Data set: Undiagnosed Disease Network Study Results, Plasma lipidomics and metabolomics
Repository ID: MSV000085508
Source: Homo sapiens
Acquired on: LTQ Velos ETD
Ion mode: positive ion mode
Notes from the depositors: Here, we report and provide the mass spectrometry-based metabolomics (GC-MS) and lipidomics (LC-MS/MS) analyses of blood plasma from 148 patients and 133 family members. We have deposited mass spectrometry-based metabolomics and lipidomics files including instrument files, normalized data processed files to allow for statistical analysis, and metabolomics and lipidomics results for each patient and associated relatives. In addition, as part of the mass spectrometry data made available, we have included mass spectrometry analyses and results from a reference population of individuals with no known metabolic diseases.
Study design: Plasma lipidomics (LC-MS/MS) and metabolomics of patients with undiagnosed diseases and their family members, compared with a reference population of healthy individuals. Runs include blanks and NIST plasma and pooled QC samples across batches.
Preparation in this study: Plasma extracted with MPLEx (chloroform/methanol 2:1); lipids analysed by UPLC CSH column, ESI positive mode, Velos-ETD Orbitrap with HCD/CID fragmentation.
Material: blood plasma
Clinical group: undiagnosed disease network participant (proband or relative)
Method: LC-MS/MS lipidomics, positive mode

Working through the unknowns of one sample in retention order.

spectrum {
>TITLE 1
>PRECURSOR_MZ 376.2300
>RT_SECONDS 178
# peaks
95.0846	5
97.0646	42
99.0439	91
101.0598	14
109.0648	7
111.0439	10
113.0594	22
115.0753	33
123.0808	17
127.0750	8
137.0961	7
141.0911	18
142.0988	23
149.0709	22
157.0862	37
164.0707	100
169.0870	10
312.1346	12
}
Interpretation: Candidate ion formulas, none certain: C16H35NNaO7+ 0.80; C22H34NO2S+ 0.19. Top candidate: [M+Na]+ of C16H35NO7. If C16H35NNaO7+: fragment formulas: 164.0707 C9H10NO2+, 99.0439 C5H7O2+, 97.0646 C6H9O+.

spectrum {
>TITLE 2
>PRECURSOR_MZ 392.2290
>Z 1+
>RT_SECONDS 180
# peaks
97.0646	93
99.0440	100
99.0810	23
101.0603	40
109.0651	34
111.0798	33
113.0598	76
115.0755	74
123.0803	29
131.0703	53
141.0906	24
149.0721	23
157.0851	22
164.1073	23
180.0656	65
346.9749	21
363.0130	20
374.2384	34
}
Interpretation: Tentative composition C18H34NO8+. Confidence 0.64.

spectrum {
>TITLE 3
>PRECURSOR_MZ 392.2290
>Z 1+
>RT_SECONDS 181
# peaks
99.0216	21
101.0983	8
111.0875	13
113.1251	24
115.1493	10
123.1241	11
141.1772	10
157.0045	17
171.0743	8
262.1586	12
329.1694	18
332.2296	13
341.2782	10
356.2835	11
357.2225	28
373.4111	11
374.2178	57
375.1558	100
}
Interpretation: Mass differences fit H2O to 374.2178. Tentative composition C19H30N5O4+. This scan alone may not settle the call.

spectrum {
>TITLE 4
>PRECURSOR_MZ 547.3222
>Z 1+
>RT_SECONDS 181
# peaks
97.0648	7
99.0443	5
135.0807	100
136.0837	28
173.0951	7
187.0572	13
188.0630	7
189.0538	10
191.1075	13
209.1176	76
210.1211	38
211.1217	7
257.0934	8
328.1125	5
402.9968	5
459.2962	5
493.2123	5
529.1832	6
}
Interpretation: Fragments with one fitting formula: 135.0807 C9H11O+, 97.0648 C6H9O+.

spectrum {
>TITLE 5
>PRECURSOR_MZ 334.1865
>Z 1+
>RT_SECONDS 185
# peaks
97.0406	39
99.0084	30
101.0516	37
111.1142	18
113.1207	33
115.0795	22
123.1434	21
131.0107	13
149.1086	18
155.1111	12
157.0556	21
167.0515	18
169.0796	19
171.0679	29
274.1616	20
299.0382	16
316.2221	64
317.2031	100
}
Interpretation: Tentative composition C15H28NO7+. This scan alone may not settle the call.

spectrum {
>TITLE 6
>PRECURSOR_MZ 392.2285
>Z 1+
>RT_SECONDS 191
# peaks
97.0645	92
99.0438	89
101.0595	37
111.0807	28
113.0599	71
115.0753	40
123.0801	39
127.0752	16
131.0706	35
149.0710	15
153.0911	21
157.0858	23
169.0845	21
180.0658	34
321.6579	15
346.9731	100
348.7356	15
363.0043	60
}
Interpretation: Fragments with one fitting formula: 157.0858 C8H13O3+, 131.0706 C6H11O3+, 115.0753 C6H11O2+, 113.0599 C6H9O2+, 111.0807 C7H11O+.

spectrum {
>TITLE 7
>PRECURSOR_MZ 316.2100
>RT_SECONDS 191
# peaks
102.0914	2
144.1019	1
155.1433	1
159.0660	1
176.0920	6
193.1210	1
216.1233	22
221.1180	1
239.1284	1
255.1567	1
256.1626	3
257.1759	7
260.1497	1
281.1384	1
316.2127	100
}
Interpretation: Ion C16H30NO5+, likely [M+H]+ of C16H29NO5; structure open. Confidence 0.77.
Structure candidates for C16H29NO5 [M+H]+, most likely first: COC(=O)CCC(=O)OCCN1C(C)(C)CC(O)CC1(C)C: 0.37 | C=C(CC(=O)OC)OOCCN1C(C)(C)CC(O)CC1(C)C: 0.17 | none of these: 0.46

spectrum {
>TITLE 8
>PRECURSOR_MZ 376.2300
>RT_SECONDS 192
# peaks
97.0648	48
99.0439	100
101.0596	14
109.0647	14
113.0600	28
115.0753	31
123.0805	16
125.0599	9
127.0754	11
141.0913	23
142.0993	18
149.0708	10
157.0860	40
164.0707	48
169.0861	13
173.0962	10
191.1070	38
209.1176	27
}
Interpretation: Candidate ion formulas, none certain: C16H35NNaO7+ 0.76; C22H34NO2S+ 0.23. Top candidate: [M+Na]+ of C16H35NO7. If C16H35NNaO7+: fragment formulas: 99.0439 C5H7O2+, 97.0648 C6H9O+.
